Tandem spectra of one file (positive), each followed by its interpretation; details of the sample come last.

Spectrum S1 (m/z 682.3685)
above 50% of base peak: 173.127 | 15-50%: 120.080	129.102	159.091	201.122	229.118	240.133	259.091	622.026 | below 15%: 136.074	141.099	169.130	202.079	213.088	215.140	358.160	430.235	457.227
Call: Fragments with one fitting formula: 159.091 C10H11N2+. Possible markers: 159.091 (tryptophan immonium). It comes off at 4.5 min.

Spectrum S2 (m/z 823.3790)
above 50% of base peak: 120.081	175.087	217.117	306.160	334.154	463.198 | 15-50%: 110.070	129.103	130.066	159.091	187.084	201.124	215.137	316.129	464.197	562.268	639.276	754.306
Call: Fragments with one fitting formula: 159.091 C10H11N2+, 110.070 C5H8N3+. Possible markers: 159.091 (tryptophan immonium), 110.070 (histidine immonium). It comes off at 4.7 min.

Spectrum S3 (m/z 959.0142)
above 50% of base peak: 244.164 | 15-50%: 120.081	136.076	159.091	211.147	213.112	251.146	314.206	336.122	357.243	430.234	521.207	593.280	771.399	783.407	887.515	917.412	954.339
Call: Fragments with one fitting formula: 159.091 C10H11N2+, 136.076 C8H10NO+. Possible markers: 159.091 (tryptophan immonium), 136.076 (tyrosine immonium). It comes off at 4.8 min.

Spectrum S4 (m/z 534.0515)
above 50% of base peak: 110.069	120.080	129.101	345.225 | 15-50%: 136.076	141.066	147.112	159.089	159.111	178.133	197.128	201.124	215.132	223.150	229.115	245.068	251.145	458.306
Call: Fragments with one fitting formula: 147.112 C6H15N2O2+, 136.076 C8H10NO+. Possible markers: 136.076 (tyrosine immonium). It comes off at 4.9 min.

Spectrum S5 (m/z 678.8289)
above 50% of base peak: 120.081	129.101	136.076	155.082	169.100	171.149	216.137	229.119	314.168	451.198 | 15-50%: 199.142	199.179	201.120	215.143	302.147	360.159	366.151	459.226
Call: Fragments with one fitting formula: 171.149 C9H19N2O+, 136.076 C8H10NO+. Possible markers: 136.076 (tyrosine immonium). It comes off at 5.0 min.

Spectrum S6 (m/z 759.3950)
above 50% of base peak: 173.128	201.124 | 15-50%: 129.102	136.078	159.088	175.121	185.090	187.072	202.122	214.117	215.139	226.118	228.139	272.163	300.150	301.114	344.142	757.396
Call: Ion formula probably C31H55N10O12+. This spectrum alone may not be enough to confirm it. Estimated probability 0.64. It comes off at 5.0 min.
Peak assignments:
  272.163 C17H22NO2+
  226.118 C10H16N3O3+
  215.139 C10H19N2O3+
  214.117 C9H16N3O3+
  202.122 C13H16NO+
  201.124 C12H15N3+•
  173.128 C8H17N2O2+
  159.088 C5H11N4O2+

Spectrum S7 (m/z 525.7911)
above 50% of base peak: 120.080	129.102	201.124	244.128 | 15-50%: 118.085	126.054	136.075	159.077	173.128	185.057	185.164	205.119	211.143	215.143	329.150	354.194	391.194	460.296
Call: Unassigned. It comes off at 5.0 min.

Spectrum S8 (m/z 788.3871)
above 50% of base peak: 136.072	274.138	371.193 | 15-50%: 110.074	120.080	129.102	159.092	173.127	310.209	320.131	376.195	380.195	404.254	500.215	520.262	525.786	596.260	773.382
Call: Unassigned. It comes off at 5.4 min.

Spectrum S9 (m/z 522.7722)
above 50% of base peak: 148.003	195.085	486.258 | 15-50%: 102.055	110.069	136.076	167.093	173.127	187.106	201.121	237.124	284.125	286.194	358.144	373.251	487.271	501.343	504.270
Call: Fragments with one fitting formula: 136.076 C8H10NO+, 102.055 C4H8NO2+. Possible markers: 136.076 (tyrosine immonium). It comes off at 5.4 min.

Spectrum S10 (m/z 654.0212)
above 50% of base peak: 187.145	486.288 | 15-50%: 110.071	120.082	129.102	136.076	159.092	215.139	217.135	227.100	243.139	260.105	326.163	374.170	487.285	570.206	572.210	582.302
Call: Fragments with one fitting formula: 136.076 C8H10NO+. Possible markers: 136.076 (tyrosine immonium). It comes off at 5.5 min.

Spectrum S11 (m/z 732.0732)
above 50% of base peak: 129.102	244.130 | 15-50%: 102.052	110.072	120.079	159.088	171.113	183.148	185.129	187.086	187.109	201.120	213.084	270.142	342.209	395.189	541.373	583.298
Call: Unassigned. It comes off at 5.6 min.

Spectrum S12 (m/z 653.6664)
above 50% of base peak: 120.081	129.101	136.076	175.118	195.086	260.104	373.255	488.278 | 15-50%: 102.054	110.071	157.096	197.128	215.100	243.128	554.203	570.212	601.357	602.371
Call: Fragments with one fitting formula: 136.076 C8H10NO+, 102.054 C4H8NO2+. Possible markers: 136.076 (tyrosine immonium). It comes off at 5.6 min.

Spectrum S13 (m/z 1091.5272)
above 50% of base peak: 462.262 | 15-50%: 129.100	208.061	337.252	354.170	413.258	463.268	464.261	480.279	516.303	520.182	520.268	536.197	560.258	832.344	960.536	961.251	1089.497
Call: Ion formula probably C52H89KN2NaO14S2+. This ion alone may not settle the call. Estimated probability 0.82. It comes off at 5.9 min.

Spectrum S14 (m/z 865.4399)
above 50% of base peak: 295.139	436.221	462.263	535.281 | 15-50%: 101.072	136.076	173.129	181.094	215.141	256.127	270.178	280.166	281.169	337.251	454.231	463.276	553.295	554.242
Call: Fragments with one fitting formula: 136.076 C8H10NO+. Possible markers: 136.076 (tyrosine immonium). It comes off at 5.9 min.

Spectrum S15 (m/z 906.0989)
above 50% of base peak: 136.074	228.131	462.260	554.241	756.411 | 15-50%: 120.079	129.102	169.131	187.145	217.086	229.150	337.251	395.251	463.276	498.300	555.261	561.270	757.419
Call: No confident match or formula. It comes off at 5.9 min.

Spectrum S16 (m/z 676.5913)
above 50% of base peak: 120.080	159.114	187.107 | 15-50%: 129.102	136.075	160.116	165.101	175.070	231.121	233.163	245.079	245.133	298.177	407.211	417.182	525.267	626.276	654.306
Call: No confident match or formula. It comes off at 6.1 min.

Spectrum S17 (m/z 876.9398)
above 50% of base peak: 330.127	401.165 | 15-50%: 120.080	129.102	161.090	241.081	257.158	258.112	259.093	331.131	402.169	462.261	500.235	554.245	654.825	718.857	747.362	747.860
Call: Not annotated. It comes off at 6.1 min.

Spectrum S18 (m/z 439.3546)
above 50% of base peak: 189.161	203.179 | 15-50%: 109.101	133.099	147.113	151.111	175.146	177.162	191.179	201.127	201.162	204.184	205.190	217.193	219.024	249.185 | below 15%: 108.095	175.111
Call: Ion formula C30H47O2+; adduct and structure open. Some main peaks are unassigned, so the spectrum may be mixed. It comes off at 6.5 min.

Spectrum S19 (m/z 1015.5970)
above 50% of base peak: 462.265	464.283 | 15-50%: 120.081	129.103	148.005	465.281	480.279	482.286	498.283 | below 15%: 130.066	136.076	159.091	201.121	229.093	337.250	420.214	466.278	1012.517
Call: Fragments with one fitting formula: 159.091 C10H11N2+, 136.076 C8H10NO+. It comes off at 6.6 min.

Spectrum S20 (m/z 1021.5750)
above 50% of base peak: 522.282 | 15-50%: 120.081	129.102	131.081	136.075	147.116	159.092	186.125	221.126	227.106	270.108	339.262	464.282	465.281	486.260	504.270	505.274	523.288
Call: Ion formula C52H90N2NaO12S2+; adduct and structure open. A better scan would help confirm this. Estimated probability 0.93. It comes off at 6.7 min.
Peak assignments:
  270.108 C14H17NNaO3+
  186.125 C11H17NNa+
  159.092 C10H11N2+
  147.116 C11H15+
  136.075 C8H10NO+
  131.081 C5H11N2O2+

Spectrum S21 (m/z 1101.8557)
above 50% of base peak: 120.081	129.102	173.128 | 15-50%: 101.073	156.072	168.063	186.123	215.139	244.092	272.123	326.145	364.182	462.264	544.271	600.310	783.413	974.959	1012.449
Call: No annotation. It comes off at 6.9 min.

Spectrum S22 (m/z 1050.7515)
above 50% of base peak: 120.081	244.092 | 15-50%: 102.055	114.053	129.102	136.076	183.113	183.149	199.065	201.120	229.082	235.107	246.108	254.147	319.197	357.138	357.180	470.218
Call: Fragments with one fitting formula: 102.055 C4H8NO2+. It comes off at 7.0 min.

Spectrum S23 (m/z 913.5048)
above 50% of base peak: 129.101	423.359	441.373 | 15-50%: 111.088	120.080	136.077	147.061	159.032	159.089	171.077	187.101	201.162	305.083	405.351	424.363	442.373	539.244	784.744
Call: Unassigned. It comes off at 7.2 min.

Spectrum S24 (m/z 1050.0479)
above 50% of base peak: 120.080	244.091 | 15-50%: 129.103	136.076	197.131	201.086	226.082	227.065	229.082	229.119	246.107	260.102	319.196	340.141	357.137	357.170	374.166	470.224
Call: Fragments with one fitting formula: 136.076 C8H10NO+. Possible markers: 136.076 (tyrosine immonium). It comes off at 7.2 min.

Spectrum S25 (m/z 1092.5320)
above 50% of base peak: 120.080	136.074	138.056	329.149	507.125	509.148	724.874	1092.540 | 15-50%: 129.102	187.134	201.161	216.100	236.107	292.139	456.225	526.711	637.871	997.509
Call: Ion formula probably C53H83NNaO21+. This ion alone may not settle the call. Estimated probability 0.76. It comes off at 7.4 min.
Peak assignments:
  1092.540 C53H83NNaO21+ precursor
  997.509 C52H78NaO17+ loss of CH5NO4
  329.149 C21H22NaO2+
  292.139 C12H22NO7+
  236.107 C16H14NO+
  216.100 C13H14NO2+
  187.134 C13H17N+•

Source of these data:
Organism: Mus musculus
Acquired on: maXis
Preparation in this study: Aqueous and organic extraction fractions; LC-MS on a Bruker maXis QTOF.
Extract: aqueous
Title: Mouse dataset
MassIVE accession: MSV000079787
